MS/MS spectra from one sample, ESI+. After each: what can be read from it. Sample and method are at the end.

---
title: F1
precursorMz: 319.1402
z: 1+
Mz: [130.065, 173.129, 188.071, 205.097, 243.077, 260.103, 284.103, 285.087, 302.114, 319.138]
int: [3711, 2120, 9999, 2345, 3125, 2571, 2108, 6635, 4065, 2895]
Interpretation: [M+H]+ of C15H18N4O4; a weak lead is Asn-Trp, NC(=O)CC(N)C(=O)NC(Cc1c[nH]c2ccccc12)C(=O)O or something close to it. Likely class: Carboxylic acids and derivatives. Eluted at 1.7 min.
Ranked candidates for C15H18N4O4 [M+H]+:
Asn-Trp, NC(=O)CC(N)C(=O)NC(Cc1c[nH]c2ccccc12)C(=O)O: 0.52
none of these: 0.48
Peak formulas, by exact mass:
319.138 = C15H19N4O4+ (precursor)
302.114 = C15H16N3O4+
284.103 = C15H14N3O3+
260.103 = C13H14N3O3+
243.077 = C13H11N2O3+
205.097 = C11H13N2O2+
188.071 = C11H10NO2+
130.065 = C9H8N+

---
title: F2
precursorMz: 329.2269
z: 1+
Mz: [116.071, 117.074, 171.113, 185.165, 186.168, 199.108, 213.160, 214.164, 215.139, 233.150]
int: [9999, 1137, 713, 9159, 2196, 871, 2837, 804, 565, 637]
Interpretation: Tentative composition C16H30N3O4+. The selected precursor is its M+1 isotope peak. Eluted at 1.7 min.

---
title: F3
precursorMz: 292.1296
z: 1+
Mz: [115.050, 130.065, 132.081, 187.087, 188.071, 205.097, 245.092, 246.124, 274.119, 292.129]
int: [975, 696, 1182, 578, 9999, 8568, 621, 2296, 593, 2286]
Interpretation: Likely NC(CO)C(=O)NC(Cc1c[nH]c2ccccc12)C(=O)O or a close isomer (C14H17N3O4, [M+H]+). Likely class: Carboxylic acids and derivatives. Eluted at 1.6 min.
Ranked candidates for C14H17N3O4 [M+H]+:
NC(CO)C(=O)NC(Cc1c[nH]c2ccccc12)C(=O)O: 0.71
none of these: 0.29
Peak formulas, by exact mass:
292.129 = C14H18N3O4+ (precursor)
274.119 = C14H16N3O3+
246.124 = C13H16N3O2+
245.092 = C13H13N2O3+
205.097 = C11H13N2O2+
188.071 = C11H10NO2+
187.087 = C11H11N2O+
132.081 = C9H10N+
130.065 = C9H8N+
115.050 = C4H7N2O2+

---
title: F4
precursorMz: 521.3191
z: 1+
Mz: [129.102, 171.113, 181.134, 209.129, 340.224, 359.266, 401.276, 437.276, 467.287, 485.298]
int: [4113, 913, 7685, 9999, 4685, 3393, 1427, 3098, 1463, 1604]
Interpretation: Tentative composition C23H45N4O9+. Eluted at 1.7 min.
Peak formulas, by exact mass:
485.298 = C23H41N4O7+
467.287 = C23H39N4O6+
401.276 = C19H37N4O5+
359.266 = C17H35N4O4+
340.224 = C17H30N3O4+
209.129 = C11H17N2O2+
181.134 = C10H17N2O+
171.113 = C8H15N2O2+

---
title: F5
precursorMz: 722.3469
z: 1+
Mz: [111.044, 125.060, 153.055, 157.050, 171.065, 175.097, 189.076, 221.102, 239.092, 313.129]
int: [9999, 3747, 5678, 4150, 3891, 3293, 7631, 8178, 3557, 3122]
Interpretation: By mass alone: 157.050 C7H9O4+, 153.055 C8H9O3+, 125.060 C7H9O2+, 111.044 C6H7O2+. Formula: undetermined. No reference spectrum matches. Eluted at 1.7 min.

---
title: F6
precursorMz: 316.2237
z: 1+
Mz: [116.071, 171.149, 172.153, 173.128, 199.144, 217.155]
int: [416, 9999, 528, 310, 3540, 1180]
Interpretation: Likely CC(C)C(N)C(=O)NC(C(=O)NC(C(=O)O)C(C)C)C(C)C or a close isomer (C15H29N3O4, [M+H]+). Eluted at 1.6 min.
Ranked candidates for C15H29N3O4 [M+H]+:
CC(C)C(N)C(=O)NC(C(=O)NC(C(=O)O)C(C)C)C(C)C: 0.71
none of these: 0.29
Peak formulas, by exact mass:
217.155 = C10H21N2O3+
199.144 = C10H19N2O2+
171.149 = C9H19N2O+
116.071 = C5H10NO2+

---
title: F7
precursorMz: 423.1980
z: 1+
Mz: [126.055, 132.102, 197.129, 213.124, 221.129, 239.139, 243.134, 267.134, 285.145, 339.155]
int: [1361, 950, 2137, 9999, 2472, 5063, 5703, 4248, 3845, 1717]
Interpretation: Tentative composition C17H31N2O10+. The call may need more than this one scan. Eluted at 1.7 min.
Peak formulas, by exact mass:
339.155 = C16H23N2O6+
285.145 = C13H21N2O5+
243.134 = C11H19N2O4+
239.139 = C12H19N2O3+
221.129 = C12H17N2O2+
213.124 = C10H17N2O3+
197.129 = C10H17N2O2+
132.102 = C6H14NO2+
126.055 = C6H8NO2+

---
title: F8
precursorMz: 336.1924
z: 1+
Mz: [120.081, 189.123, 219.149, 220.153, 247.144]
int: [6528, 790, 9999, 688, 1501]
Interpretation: [M+H]+ of C17H25N3O4; a weak lead is Phe-Val-Ala, CC(NC(=O)C(NC(=O)C(N)Cc1ccccc1)C(C)C)C(=O)O or something close to it. Eluted at 1.7 min.
Ranked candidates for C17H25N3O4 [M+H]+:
Phe-Val-Ala, CC(NC(=O)C(NC(=O)C(N)Cc1ccccc1)C(C)C)C(=O)O: 0.38
none of these: 0.62
Peak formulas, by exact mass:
247.144 = C14H19N2O2+
219.149 = C13H19N2O+
189.123 = C8H17N2O3+

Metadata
Organism or sample type: Mycobacterium sp. OK889
Instrument: Q Exactive
Preparation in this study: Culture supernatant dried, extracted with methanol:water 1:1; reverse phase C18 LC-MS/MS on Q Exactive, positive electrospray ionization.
Medium: R2A
Material: culture supernatant
Method: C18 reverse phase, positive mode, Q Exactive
Strain: Mycobacterium sp. OK889
Extract: methanol-water (1:1)
Project: Populus trees 153 microbial isolates
Accession: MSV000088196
